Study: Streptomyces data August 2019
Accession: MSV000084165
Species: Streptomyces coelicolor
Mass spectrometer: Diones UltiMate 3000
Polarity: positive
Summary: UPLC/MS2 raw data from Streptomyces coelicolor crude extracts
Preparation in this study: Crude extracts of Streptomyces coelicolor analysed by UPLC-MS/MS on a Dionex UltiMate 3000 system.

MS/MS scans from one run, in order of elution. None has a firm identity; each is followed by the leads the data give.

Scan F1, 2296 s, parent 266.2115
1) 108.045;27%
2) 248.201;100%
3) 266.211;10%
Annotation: Likely formula C16H27NO2 ([M+H]+, ion C16H28NO2+).
Fragment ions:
m/z 108.045 C6H6NO+
m/z 248.201 C16H26NO+ loss of H2O
m/z 266.211 C16H28NO2+ (precursor)

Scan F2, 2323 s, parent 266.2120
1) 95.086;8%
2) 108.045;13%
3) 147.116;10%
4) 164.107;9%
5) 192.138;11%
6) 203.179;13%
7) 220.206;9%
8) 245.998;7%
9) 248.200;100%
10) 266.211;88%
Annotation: Likely formula C16H27NO2 ([M+H]+, ion C16H28NO2+).
Fragment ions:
m/z 95.086 C7H11+
m/z 108.045 C6H6NO+
m/z 147.116 C11H15+
m/z 164.107 C10H14NO+
m/z 192.138 C12H18NO+ loss of C4H10O
m/z 203.179 C15H23+ loss of CH5NO2
m/z 220.206 C15H26N+ loss of CH2O2
m/z 248.200 C16H26NO+ loss of H2O
m/z 266.211 C16H28NO2+ (precursor)

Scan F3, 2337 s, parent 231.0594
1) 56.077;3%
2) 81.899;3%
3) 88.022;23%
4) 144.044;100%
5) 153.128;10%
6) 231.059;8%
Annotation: Likely formula C12H10N2OS ([M+H]+, ion C12H11N2OS+).
Fragment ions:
m/z 88.022 C3H6NS+
m/z 144.044 C9H6NO+ loss of C3H5NS
m/z 231.059 C12H11N2OS+ (precursor)

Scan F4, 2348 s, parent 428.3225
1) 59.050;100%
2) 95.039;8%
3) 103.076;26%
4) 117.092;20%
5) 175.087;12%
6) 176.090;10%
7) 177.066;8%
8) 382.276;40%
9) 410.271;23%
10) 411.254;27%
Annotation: Likely formula C20H42O8 ([M+NH4]+, ion C20H46NO8+). A better scan would help confirm this.
Candidates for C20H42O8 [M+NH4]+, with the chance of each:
11% CC(O)COC(C)COC(C)COC(C)COC(C)COC(C)COCCO (in silico)
3% CC(CO)OCC(C)OCC(C)OCC(C)OCC(C)OCC(C)OCCO (in silico)
86% none of these
Fragment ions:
m/z 59.050 C3H7O+
m/z 103.076 C5H11O2+
m/z 117.092 C6H13O2+

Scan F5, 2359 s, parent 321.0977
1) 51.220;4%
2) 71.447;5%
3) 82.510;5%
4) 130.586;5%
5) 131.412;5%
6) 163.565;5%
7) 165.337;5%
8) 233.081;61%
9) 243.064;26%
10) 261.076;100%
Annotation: Likely formula C16H16O7 ([M+H]+, ion C16H17O7+).
Fragment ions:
m/z 233.081 C13H13O4+ loss of C3H4O3
m/z 243.064 C14H11O4+ loss of C2H6O3
m/z 261.076 C14H13O5+ loss of C2H4O2

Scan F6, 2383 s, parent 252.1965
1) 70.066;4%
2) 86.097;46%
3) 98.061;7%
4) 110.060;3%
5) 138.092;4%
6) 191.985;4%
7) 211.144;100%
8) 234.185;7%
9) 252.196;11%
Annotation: The ion is C15H26NO2+. A better scan would help confirm this. Much of the strong signal is not assigned to this ion.

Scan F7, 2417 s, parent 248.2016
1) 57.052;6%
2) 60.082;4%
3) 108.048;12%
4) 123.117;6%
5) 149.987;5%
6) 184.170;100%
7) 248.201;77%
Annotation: Tentative composition C16H26NO+.
Fragment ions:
m/z 60.082 C3H10N+
m/z 123.117 C9H15+
m/z 184.170 C11H22NO+ loss of C5H4
m/z 248.201 C16H26NO+ (precursor)

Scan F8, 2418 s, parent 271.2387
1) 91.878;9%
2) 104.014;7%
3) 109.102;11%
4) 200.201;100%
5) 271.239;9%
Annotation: Likely formula C15H30N2O2 ([M+H]+, ion C15H31N2O2+).
Fragment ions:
m/z 109.102 C8H13+
m/z 200.201 C12H26NO+ loss of C3H5NO
m/z 271.239 C15H31N2O2+ (precursor)
